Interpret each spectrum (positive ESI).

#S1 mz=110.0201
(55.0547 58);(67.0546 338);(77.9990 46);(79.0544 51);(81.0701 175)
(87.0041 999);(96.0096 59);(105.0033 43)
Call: Likely magnesium adduct ion: MgC2H4N3O+. A better scan would help confirm this. tR 2.8 min.

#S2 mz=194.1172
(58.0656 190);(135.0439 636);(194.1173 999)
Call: Tentatively (4-carboxyphenyl)methyl-trimethylazanium, C[N+](C)(C)Cc1ccc(C(=O)O)cc1 (C11H16NO2, [M]+). tR 2.5 min.
Chance of each structure for C11H16NO2 [M]+: 58% (4-carboxyphenyl)methyl-trimethylazanium, C[N+](C)(C)Cc1ccc(C(=O)O)cc1 | 6% (3-carboxyphenyl)methyl-trimethylazanium, C[N+](C)(C)Cc1cccc(C(=O)O)c1 | 36% something else
Assigned peaks: 194.1173 C11H16NO2+ precursor | 135.0439 C8H7O2+ (loss of C3H9N) | 58.0656 C3H8N+

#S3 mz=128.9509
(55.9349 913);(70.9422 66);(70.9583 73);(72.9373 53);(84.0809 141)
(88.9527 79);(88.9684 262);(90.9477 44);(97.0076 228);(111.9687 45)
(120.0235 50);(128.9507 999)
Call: Likely inorganic or metal-containing ion. tR 2.6 min.

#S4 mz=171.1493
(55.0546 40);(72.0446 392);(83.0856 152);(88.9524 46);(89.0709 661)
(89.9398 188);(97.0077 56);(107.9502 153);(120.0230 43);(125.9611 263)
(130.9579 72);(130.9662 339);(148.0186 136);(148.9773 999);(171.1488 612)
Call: Best ion formula, uncertain: C9H19N2O+. Much of the strong signal is not assigned to this ion. tR 2.5 min.

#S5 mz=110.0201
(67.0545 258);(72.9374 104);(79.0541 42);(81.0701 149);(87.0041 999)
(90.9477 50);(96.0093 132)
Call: Likely magnesium adduct ion: MgC2H4N3O+. A better scan would help confirm this. tR 2.5 min.

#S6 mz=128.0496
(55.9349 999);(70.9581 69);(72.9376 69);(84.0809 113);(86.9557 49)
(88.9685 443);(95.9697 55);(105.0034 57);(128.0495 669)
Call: Best ion formula, uncertain: C9H6N+. Another ion of the same compound would help confirm this. Much of the strong signal is not assigned to this ion. tR 2.6 min.

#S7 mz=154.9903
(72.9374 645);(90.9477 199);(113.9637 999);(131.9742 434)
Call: Likely inorganic or metal-containing ion. tR 2.4 min.

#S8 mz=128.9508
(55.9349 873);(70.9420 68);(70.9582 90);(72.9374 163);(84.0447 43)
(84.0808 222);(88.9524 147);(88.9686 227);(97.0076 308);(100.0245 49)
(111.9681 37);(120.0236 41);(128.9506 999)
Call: Likely inorganic or metal-containing ion. tR 2.4 min.

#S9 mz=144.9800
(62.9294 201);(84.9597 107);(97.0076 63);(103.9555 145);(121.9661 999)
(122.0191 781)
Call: Likely inorganic or metal-containing ion. tR 2.5 min.

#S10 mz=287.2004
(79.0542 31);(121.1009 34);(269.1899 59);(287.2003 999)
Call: Likely formula C19H26O2 ([M+H]+, ion C19H27O2+). tR 2.9 min.
Chance of each structure for C19H26O2 [M+H]+: 7% OC1CC(Oc2ccc3c(c2)CCCC3)C12CCCCC2 | 5% CCC12CCC3C4CCC(=O)C=C4CCC3C1CCC2=O | 5% 1 androstenedione, CC12CCC3C(CCC4CC(=O)C=CC43C)C1CCC2=O | 5% androst-5-ene-3,17-dione, CC12CCC3C(CC=C4CC(=O)CCC43C)C1CCC2=O | 78% something else
Assigned peaks: 287.2003 C19H27O2+ precursor | 269.1899 C19H25O+ (loss of H2O) | 121.1009 C9H13+ | 79.0542 C6H7+

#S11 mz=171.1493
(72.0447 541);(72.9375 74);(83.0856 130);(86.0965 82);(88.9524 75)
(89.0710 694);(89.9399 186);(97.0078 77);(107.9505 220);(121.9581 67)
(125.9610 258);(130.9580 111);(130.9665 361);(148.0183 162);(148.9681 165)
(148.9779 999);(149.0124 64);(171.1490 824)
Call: Best ion formula, uncertain: C9H19N2O+. Much of the strong signal is not assigned to this ion. tR 2.9 min.

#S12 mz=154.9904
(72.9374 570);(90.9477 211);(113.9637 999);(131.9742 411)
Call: Likely inorganic or metal-containing ion. tR 2.8 min.

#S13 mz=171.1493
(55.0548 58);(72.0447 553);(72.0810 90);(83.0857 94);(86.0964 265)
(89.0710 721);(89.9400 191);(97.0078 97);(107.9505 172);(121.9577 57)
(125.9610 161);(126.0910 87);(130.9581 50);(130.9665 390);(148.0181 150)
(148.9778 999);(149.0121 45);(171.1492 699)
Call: Best ion formula, uncertain: C9H19N2O+. tR 2.7 min.

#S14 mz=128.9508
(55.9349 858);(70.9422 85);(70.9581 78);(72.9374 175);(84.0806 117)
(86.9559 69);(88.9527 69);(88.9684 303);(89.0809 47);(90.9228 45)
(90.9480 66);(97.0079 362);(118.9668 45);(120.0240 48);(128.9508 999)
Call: Likely inorganic or metal-containing ion. tR 2.8 min.

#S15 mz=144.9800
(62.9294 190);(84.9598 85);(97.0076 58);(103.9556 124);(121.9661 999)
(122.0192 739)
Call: Likely inorganic or metal-containing ion. tR 2.8 min.

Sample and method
Source: Rattus norvegicus
MS platform: Q Exactive
Study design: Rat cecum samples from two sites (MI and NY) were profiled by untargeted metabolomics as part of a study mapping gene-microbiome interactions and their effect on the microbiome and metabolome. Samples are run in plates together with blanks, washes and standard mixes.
Material: cecum
Setting: site NY
Extract: 50% MeOH
Method: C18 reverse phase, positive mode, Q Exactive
Study: CMI - SEED - Cecum Metabolomics
MassIVE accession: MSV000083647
